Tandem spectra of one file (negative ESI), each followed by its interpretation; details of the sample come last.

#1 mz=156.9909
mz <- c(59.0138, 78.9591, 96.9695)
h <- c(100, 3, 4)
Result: Candidate ion formulas, none certain: C3H6ClO5- (score 0.09, explains 84%). Losses from the precursor: H3PO4 to 59.0138. Small ions: 59.0138 C2H3O2-. Energy setting: 27.5.

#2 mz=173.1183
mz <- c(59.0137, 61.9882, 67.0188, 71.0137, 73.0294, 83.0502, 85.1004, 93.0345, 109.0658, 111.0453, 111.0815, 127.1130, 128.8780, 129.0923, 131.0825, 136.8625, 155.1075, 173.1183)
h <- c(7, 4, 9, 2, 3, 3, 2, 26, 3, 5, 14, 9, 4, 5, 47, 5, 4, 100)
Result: Ion formula C9H17O3-; adduct and structure open. Confidence 0.95. Energy setting: 27.5.
Peaks: 173.1183 = precursor; 155.1075 = C9H15O2- (loss of H2O); 129.0923 = C7H13O2- (loss of C2H4O); 127.1130 = C8H15O- (loss of CH2O2); 111.0815 = C7H11O- (loss of C2H6O2); 111.0453 = C6H7O2- (loss of C3H10O); 109.0658 = C7H9O- (loss of C2H8O2); 93.0345 = C6H5O- (loss of C3H12O2); 83.0502 = C5H7O- (loss of C4H10O2); 73.0294 = C3H5O2-; 71.0137 = C3H3O2-; 67.0188 = C4H3O-; 59.0137 = C2H3O2-

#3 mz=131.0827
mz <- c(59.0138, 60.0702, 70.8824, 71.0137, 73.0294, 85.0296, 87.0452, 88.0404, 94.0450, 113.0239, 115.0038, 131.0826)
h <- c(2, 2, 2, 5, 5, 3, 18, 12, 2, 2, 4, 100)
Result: Tentative composition C5H11N2O2-. This spectrum alone may not be enough to confirm it. Confidence 0.84. Energy setting: 27.5.
Ranked candidates for C5H12N2O2 [M-H]-: 33% 2-(1-aminoethylamino)propanoic acid, CC(N)NC(C)C(=O)O; 7% 2,4-diaminopentanoic acid, CC(N)CC(N)C(=O)O; 4% Ornithine, NCCCC(N)C(=O)O; 56% not listed
Peaks: 131.0826 = precursor; 88.0404 = C3H6NO2- (loss of C2H5N); 87.0452 = C4H7O2- (loss of CH4N2); 85.0296 = C4H5O2- (loss of CH6N2); 73.0294 = C3H5O2- (loss of C2H6N2); 71.0137 = C3H3O2- (loss of C2H8N2); 59.0138 = C2H3O2- (loss of C3H8N2)

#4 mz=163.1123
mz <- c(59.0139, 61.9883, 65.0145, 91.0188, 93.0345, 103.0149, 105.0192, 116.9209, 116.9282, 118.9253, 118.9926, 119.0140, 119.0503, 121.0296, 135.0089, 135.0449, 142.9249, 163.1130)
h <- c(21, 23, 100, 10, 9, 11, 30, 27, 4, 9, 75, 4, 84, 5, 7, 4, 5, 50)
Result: Small ions: 93.0345 C6H5O-. Energy setting: 27.5.

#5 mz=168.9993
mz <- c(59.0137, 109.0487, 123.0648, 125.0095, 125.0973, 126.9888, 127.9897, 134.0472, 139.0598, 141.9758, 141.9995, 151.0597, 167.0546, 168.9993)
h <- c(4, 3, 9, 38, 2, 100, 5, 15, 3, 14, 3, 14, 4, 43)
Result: Reads as magnesium adduct ion (MgC5H5O5-). Confidence 0.58. Energy setting: 27.5.

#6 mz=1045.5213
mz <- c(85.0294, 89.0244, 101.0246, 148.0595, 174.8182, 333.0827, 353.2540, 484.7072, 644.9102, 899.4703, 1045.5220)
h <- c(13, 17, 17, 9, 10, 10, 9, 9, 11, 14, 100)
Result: Tentative composition C51H81O22-. Likely class: Steroids and steroid derivatives. Confidence 0.79. Energy setting: 27.5.
Ranked candidates for C51H82O22 [M-H]-: 20% CC1CCC2(OC1)OC1CC3C4CC=C5CC(OC6OC(CO)C(OC7OC(CO)C(O)C(OC8OC(CO)C(O)C(O)C8OC8OC(C)C(O)C(O)C8O)C7O)C(O)C6O)CCC5(C)C4CCC3(C)C1C2C; 10% Zingiberen newsaponin, CC1CCC2(OC1)OC1CC3C4CC=C5CC(OC6OC(CO)C(OC7OC(CO)C(O)C(OC8OC(CO)C(O)C(O)C8O)C7O)C(O)C6OC6OC(C)C(O)C(O)C6O)CCC5(C)C4CCC3(C)C1C2C; 4% C=C(CCC1(O)OC2CC3C4CC=C5CC(OC6OC(CO)C(OC7OC(C)C(O)C(O)C7O)C(O)C6OC6OC(C)C(O)C(O)C6O)CCC5(C)C4CCC3(C)C2C1C)COC1OC(CO)C(O)C(O)C1O; 4% CC1CCC2(OC1)OC1CC3C4CC=C5CC(OC6OC(CO)C(O)C(OC7OC(C)C(OC8OC(CO)C(O)C(O)C8O)C(O)C7O)C6OC6OC(C)C(O)C(O)C6O)CCC5(C)C4CCC3(C)C1C2(C)O; 62% not listed
Peaks: 1045.5220 = precursor; 353.2540 = C17H37O7-; 333.0827 = C13H17O10-; 101.0246 = C4H5O3-; 89.0244 = C3H5O3-; 85.0294 = C4H5O2-

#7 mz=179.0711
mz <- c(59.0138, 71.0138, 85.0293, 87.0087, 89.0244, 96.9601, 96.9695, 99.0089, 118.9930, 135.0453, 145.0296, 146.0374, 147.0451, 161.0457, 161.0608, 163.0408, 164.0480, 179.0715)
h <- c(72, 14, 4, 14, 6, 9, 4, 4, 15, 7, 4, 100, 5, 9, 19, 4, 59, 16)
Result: [M-H]- of C10H12O3, probably Coniferyl alcohol, COc1cc(C=CCO)ccc1O. Likely class: Phenols. Confidence 0.78. Energy setting: 27.5.
Ranked candidates for C10H12O3 [M-H]-: 78% Coniferyl alcohol, COc1cc(C=CCO)ccc1O; 5% 4-[(E)-3-hydroxyprop-1-enyl]-3-methoxyphenol, COc1cc(O)ccc1C=CCO; 4% 5-[(E)-3-hydroxyprop-1-enyl]-2-methoxyphenol, COc1ccc(C=CCO)cc1O; 13% not listed
Peaks: 179.0715 = precursor; 164.0480 = C9H8O3-•; 161.0608 = C10H9O2- (loss of H2O); 147.0451 = C9H7O2- (loss of CH4O); 146.0374 = C9H6O2-•; 145.0296 = C9H5O2- (loss of CH6O); 135.0453 = C8H7O2- (loss of C2H4O); 89.0244 = C3H5O3- (loss of C7H6); 87.0087 = C3H3O3- (loss of C7H8); 71.0138 = C3H3O2-; 59.0138 = C2H3O2-

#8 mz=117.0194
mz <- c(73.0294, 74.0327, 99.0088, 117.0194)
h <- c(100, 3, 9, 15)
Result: [M-H]- of C4H6O4, probably Succinic acid, O=C(O)CCC(=O)O. Confidence 0.73. Energy setting: 27.5.
Ranked candidates for C4H6O4 [M-H]-: 73% Succinic acid, O=C(O)CCC(=O)O; 27% not listed
Peaks: 117.0194 = precursor; 99.0088 = C4H3O3- (loss of H2O); 73.0294 = C3H5O2- (loss of CO2)

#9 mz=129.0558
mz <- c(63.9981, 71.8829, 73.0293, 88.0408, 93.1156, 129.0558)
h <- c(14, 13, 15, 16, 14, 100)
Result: Likely formula C6H10O3 ([M-H]-, ion C6H9O3-). Energy setting: 27.5.

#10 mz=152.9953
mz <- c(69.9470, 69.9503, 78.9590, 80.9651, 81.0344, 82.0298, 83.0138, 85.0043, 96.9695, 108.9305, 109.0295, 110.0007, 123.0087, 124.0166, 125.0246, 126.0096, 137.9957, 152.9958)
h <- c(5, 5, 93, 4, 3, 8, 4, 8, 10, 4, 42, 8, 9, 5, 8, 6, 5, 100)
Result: No confident match or formula. Energy setting: 27.5.

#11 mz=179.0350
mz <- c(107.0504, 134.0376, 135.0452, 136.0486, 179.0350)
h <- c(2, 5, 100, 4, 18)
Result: [M-H]- of C9H8O4, probably Caffeic acid, O=C(O)C=Cc1ccc(O)c(O)c1. Likely class: Cinnamic acids and derivatives. Confidence 0.87. Energy setting: 27.5.
Ranked candidates for C9H8O4 [M-H]-: 87% Caffeic acid, O=C(O)C=Cc1ccc(O)c(O)c1; 13% not listed
Peaks: 179.0350 = precursor; 135.0452 = C8H7O2- (loss of CO2)

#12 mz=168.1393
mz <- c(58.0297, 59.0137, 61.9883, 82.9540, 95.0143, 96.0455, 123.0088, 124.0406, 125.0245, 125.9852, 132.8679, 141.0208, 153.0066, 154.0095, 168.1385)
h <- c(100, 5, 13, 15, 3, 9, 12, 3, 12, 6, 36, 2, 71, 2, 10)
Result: Small ions: 96.0455 C5H6NO-, 58.0297 C2H4NO-. Energy setting: 27.5.

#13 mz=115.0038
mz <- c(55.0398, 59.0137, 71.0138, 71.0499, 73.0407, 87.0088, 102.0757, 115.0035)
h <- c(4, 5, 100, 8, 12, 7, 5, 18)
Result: [M-H]- of C4H4O4, probably Fumaric acid, O=C(O)C=CC(=O)O. Confidence 0.80. Energy setting: 27.5.
Ranked candidates for C4H4O4 [M-H]-: 80% Fumaric acid, O=C(O)C=CC(=O)O; 20% not listed
Peaks: 115.0035 = precursor; 87.0088 = C3H3O3- (loss of CO); 71.0138 = C3H3O2- (loss of CO2); 59.0137 = C2H3O2- acetate or sugar cross-ring ion

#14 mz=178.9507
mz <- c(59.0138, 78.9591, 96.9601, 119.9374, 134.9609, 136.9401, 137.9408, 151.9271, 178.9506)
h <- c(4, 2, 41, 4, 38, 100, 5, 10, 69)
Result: Reads as inorganic or metal-containing ion. Confidence 0.80. Energy setting: 27.5.

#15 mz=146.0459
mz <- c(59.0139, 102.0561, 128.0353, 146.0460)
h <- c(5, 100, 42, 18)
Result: [M-H]- of C5H9NO4, probably glutamic acid, NC(CCC(=O)O)C(=O)O. Likely class: Carboxylic acids and derivatives. Confidence 0.87. Energy setting: 27.5.
Ranked candidates for C5H9NO4 [M-H]-: 87% glutamic acid, NC(CCC(=O)O)C(=O)O; 13% not listed
Peaks: 146.0460 = precursor; 128.0353 = C5H6NO3- (loss of H2O); 102.0561 = C4H8NO2- (loss of CO2); 59.0139 = C2H3O2- acetate or sugar cross-ring ion

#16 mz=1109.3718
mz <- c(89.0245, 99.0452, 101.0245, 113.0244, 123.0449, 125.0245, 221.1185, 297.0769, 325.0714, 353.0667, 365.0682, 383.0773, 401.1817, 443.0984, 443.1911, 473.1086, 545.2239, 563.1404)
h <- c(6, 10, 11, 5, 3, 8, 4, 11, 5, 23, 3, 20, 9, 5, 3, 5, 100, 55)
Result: Small ions: 125.0245 C6H5O3-, 101.0245 C4H5O3-, 99.0452 C5H7O2-, 89.0245 C3H5O3-. Energy setting: 27.5.

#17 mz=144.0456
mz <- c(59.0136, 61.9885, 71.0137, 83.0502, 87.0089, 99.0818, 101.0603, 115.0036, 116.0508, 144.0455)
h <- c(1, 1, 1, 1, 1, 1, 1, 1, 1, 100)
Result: Ion formula C9H6NO-; adduct and structure open. Energy setting: 27.5.

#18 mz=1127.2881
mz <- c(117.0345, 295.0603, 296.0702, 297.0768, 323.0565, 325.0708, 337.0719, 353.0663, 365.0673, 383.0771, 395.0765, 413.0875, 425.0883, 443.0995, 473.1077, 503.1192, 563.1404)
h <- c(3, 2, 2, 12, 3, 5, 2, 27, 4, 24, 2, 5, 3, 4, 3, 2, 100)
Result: Ion formula C52H55O28-; adduct and structure open. Some main peaks are unassigned, so the spectrum may be mixed. Energy setting: 27.5.

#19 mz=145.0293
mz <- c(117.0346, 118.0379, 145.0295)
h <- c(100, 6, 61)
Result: Candidate ion formulas, none certain: C9H5O2- (score 0.82, explains 71%). Top candidate: [M-H]- of C9H6O2. Losses from the precursor: CO to 117.0346. Energy setting: 27.5.

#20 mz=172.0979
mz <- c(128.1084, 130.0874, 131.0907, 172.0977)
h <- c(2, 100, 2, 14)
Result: [M-H]- of C8H15NO3; a weak lead is N-acetyl-l-leucine, CC(=O)NC(CC(C)C)C(=O)O or something close to it. Likely class: Carboxylic acids and derivatives. Confidence 0.52. Energy setting: 27.5.
Ranked candidates for C8H15NO3 [M-H]-: 52% N-acetyl-l-leucine, CC(=O)NC(CC(C)C)C(=O)O; 19% N-Acetyl-allo-isoleucine, CCC(C)C(NC(C)=O)C(=O)O; 29% not listed
Peaks: 172.0977 = precursor; 130.0874 = C6H12NO2- (loss of C2H2O)

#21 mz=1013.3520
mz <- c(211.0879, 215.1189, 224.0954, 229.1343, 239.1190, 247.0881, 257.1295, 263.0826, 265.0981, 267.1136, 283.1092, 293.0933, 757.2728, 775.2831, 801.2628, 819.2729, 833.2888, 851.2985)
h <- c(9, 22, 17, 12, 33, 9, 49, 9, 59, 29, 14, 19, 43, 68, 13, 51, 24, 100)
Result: Losses from the precursor: C6H10O5 to 851.2985, C6H12O6 to 833.2888. Energy setting: 27.5.

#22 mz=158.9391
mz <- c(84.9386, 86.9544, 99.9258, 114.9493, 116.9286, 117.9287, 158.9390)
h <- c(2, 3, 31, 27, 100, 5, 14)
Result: Reads as inorganic or metal-containing ion. Confidence 0.80. Energy setting: 27.5.

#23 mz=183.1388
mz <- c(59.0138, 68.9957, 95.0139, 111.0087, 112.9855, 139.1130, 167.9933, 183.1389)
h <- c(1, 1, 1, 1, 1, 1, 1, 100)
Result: Likely formula C11H20O2 ([M-H]-, ion C11H19O2-). Energy setting: 27.5.

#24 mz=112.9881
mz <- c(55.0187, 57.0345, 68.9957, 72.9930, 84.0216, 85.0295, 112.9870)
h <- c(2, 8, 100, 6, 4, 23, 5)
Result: Small ions: 72.9930 C2HO3-. Energy setting: 27.5.

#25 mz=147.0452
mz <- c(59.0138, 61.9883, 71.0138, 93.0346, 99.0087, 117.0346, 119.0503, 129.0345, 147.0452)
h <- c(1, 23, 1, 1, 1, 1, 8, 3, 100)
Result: Ion formula C9H7O2-; adduct and structure open. Energy setting: 27.5.

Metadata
Species named by the depositors: Pinellia ternata
Instrument: Q Exactive
Project: Reference metabolome of Pinellia ternata, several tissues, redundant spectra removed
